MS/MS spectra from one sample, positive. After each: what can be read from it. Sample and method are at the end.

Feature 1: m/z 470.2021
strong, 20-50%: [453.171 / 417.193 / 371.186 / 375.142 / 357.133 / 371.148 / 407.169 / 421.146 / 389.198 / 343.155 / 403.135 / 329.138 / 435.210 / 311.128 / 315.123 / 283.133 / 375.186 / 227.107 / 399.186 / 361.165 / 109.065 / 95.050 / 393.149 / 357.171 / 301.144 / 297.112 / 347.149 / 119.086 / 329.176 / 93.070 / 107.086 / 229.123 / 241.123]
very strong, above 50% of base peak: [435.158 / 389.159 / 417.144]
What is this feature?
Ion formula C22H32NO10+; adduct and structure open. This scan alone may not settle the call. It comes off at 6.2 min.

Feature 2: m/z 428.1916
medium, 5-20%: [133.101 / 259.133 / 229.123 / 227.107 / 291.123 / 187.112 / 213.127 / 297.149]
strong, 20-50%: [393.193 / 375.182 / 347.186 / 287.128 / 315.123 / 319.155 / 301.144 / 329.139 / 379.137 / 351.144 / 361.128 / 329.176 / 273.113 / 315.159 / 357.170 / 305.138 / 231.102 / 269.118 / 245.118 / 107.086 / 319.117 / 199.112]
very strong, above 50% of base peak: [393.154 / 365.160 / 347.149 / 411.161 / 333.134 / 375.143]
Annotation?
C20H30NO9+; most likely C20H26O9 as [M+NH4]+. No structure assigned. It comes off at 6.2 min.

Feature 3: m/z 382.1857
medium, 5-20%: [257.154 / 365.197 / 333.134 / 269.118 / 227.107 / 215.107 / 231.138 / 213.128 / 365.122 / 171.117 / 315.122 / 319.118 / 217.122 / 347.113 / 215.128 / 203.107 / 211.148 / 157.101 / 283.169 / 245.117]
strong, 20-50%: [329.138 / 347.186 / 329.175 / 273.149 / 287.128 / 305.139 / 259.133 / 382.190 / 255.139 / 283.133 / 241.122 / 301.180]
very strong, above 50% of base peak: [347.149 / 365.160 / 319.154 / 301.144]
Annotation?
Neutral losses: NH3 to 365.160, H2O + NH3 to 347.149. C19H28NO7+; most likely C19H24O7 as [M+NH4]+. No structure assigned. It comes off at 6.2 min.

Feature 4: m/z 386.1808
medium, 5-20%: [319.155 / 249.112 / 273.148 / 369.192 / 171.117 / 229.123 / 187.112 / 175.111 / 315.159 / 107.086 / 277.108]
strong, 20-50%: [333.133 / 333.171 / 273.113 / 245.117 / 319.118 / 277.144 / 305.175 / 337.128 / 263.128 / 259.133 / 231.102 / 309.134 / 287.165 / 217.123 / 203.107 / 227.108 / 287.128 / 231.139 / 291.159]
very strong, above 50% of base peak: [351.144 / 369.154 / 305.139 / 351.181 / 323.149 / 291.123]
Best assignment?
Neutral losses: NH3 to 369.154. C18H28NO8+; most likely C18H24O8 as [M+NH4]+. No structure assigned. It comes off at 6.3 min.

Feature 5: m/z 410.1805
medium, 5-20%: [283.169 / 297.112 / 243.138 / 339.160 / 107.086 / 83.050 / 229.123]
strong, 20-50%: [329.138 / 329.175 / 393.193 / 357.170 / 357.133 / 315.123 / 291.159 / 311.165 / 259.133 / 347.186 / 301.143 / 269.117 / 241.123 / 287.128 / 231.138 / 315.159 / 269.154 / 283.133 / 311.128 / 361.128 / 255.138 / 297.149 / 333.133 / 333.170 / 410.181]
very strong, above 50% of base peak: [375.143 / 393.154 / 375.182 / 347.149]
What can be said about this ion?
C20H28NO8+; most likely C20H24O8 as [M+NH4]+. No structure assigned. It comes off at 6.4 min.

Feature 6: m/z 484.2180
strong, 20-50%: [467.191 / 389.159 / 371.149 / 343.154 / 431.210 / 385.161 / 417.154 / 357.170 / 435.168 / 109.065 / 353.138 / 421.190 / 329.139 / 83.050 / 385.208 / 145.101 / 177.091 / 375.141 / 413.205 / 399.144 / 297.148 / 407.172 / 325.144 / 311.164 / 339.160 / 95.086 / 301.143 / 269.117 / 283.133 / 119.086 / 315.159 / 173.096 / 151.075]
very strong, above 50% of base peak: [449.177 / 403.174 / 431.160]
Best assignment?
Ion formula C23H34NO10+; adduct and structure open. This scan alone may not settle the call. It comes off at 6.4 min.

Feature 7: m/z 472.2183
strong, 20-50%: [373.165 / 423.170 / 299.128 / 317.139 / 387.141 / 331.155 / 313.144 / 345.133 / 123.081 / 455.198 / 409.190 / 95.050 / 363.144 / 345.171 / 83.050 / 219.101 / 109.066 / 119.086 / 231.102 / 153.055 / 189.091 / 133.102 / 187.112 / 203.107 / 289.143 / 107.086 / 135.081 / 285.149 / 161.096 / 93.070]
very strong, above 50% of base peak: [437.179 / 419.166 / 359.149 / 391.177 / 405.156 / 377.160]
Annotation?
C22H34NO10+; most likely C22H30O10 as [M+NH4]+. No structure assigned. It comes off at 6.4 min.

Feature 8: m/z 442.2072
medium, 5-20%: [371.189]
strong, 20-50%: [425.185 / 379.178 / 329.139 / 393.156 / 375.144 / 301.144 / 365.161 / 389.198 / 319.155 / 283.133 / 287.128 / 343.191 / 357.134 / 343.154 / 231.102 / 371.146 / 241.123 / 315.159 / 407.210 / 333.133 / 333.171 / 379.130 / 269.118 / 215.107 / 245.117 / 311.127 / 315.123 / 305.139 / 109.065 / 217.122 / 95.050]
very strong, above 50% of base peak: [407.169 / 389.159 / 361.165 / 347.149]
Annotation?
C21H32NO9+; most likely C21H28O9 as [M+NH4]+. No structure assigned. It comes off at 6.4 min.

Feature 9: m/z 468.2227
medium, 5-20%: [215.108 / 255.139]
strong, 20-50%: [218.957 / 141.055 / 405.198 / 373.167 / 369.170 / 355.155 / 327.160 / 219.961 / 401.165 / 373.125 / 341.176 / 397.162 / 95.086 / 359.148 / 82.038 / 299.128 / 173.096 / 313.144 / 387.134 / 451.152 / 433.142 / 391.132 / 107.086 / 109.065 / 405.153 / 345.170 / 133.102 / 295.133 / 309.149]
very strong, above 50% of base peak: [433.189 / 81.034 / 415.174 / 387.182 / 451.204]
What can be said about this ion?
C23H34NO9+; most likely C23H30O9 as [M+NH4]+. No structure assigned. It comes off at 6.5 min.

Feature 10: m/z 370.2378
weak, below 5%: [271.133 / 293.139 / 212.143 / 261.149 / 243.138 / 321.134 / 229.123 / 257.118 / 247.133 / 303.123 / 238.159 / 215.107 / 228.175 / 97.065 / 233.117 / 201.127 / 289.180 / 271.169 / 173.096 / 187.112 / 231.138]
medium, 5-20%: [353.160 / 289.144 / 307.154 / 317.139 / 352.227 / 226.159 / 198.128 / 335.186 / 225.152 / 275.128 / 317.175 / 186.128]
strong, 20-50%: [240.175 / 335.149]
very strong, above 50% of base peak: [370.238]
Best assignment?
C23H32NO3+; most likely C23H31NO3 as [M+H]+. No structure assigned. It comes off at 6.5 min.

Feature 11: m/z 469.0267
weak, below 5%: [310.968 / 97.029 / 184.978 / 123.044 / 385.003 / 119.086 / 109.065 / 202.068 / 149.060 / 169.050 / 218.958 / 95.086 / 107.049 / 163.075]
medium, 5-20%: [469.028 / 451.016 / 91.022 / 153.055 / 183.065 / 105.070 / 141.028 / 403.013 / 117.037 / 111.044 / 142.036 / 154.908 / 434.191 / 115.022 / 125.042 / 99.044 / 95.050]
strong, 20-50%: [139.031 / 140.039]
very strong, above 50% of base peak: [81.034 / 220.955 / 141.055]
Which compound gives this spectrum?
Small ions: 153.055 C8H9O3+, 141.055 C7H9O3+, 111.044 C6H7O2+, 105.070 C8H9+, 99.044 C5H7O2+, 95.050 C6H7O+, 81.034 C5H5O+. It comes off at 6.5 min.

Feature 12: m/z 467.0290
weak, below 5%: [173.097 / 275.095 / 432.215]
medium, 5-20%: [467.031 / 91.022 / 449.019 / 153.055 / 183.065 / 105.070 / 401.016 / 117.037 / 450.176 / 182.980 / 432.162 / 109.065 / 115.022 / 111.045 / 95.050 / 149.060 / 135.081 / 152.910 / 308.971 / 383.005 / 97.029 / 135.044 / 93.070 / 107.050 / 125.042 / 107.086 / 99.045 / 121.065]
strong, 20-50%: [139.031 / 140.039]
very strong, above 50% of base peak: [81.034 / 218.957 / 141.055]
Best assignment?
Neutral losses: H2O to 449.019. Small ions: 153.055 C8H9O3+, 141.055 C7H9O3+, 135.081 C9H11O+, 111.045 C6H7O2+, 109.065 C7H9O+, 105.070 C8H9+, 95.050 C6H7O+, 81.034 C5H5O+. It comes off at 6.5 min.

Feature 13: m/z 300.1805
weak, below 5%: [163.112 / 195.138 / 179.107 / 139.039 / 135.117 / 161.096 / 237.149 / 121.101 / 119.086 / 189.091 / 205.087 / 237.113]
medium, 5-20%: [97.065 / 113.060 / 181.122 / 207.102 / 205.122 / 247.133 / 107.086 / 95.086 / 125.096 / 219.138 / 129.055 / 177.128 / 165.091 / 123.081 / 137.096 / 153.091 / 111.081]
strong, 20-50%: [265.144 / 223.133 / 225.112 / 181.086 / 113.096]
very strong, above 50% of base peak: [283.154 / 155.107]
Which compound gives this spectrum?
Neutral losses: NH3 to 283.154, H2O + NH3 to 265.144. C15H26NO5+; most likely C15H22O5 as [M+NH4]+. No structure assigned. It comes off at 6.5 min.

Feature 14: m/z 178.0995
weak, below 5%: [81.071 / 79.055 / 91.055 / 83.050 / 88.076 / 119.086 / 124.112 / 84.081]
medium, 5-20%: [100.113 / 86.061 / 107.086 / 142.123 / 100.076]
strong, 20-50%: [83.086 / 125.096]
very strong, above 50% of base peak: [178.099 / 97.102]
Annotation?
Neutral losses: HCl to 142.123. [M+H]+ of C8H16ClNO; best candidate, uncertain: 8-chlorooctanamide, NC(=O)CCCCCCCCl. It comes off at 6.6 min.
Chance of each structure for C8H16ClNO [M+H]+: 8-chlorooctanamide, NC(=O)CCCCCCCCl 64% | none of these 36%

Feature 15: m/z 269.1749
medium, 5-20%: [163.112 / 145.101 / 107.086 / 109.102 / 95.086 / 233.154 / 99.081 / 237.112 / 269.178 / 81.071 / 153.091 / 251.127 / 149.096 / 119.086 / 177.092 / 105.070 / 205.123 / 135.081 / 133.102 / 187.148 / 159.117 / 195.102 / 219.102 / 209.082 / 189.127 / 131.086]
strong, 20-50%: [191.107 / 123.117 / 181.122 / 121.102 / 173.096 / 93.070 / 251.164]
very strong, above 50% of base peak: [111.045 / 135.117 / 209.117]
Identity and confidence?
Neutral losses: H2O to 251.164, 2 H2O to 233.154, C6H10O4 to 123.117. C15H25O4+; most likely C15H24O4 as [M+H]+. No structure assigned. It comes off at 6.6 min.

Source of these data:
Source given for the study: environmental samples
Mass spectrometer: Q Exactive
Study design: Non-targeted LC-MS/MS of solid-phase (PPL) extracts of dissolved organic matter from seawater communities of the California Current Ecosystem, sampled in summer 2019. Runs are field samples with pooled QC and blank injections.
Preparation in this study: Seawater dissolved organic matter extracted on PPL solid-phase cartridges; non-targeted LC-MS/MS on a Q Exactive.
Extract: PPL solid-phase extraction
Setting: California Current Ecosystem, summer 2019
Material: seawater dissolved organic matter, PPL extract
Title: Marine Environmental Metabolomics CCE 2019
